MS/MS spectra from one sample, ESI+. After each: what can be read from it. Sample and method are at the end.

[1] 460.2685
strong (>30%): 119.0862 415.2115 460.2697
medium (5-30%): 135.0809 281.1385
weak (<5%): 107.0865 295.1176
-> Best ion formula, uncertain: C26H38NO6+. Confidence 0.59. It comes off at 0.7 min.
Peak formulas, by exact mass: 460.2697 C26H38NO6+ (precursor); 415.2115 C24H31O6+ (C2H7N lost); 281.1385 C15H21O5+; 135.0809 C9H11O+; 119.0862 C9H11+

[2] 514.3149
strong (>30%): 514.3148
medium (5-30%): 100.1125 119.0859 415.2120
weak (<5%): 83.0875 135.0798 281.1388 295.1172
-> Low-mass fragments fit 119.0859 C9H11+, 100.1125 C6H14N+. Candidate ion formulas, none certain: C30H44NO6+, score 0.35. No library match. It comes off at 0.8 min.

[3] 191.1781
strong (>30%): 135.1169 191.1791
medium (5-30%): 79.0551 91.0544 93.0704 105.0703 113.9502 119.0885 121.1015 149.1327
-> The ion is C14H23+. A better scan would help confirm this. Confidence 0.95. It comes off at 0.8 min.
Peak formulas, by exact mass: 191.1791 C14H23+ (precursor); 149.1327 C11H17+ (C3H6 lost); 135.1169 C10H15+ (C4H8 lost); 121.1015 C9H13+ (C5H10 lost); 105.0703 C8H9+ (C6H14 lost); 93.0704 C7H9+ (C7H14 lost); 91.0544 C7H7+; 79.0551 C6H7+

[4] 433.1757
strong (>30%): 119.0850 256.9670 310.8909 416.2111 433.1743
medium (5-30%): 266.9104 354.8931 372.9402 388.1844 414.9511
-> Best ion formula, uncertain: C25H25N2O5+. It comes off at 0.9 min.

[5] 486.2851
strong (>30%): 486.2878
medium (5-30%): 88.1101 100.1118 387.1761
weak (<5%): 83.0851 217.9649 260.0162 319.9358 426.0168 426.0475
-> Low-mass fragments fit 100.1118 C6H14N+, 83.0851 C6H11+. No formula scored well. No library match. It comes off at 0.9 min.

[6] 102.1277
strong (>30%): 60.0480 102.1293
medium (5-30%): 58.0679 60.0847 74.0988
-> Best ion formula, uncertain: C6H16N+. It comes off at 0.9 min.

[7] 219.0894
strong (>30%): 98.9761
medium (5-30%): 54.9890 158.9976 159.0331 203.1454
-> Reads as metal adduct ion. Confidence 0.71. It comes off at 0.9 min.

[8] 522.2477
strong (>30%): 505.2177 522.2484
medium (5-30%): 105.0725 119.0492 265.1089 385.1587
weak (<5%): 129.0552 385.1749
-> Candidate ion formulas, none certain: C26H40N3O4S2+, score 0.09. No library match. It comes off at 1.0 min.

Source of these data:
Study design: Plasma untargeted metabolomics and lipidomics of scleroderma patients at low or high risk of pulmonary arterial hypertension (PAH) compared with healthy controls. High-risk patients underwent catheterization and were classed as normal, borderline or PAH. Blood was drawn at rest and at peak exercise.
Sample metadata: material: lipid standards; run type: standard; method: reversed-phase LC-MS, positive mode, QTOF
Study: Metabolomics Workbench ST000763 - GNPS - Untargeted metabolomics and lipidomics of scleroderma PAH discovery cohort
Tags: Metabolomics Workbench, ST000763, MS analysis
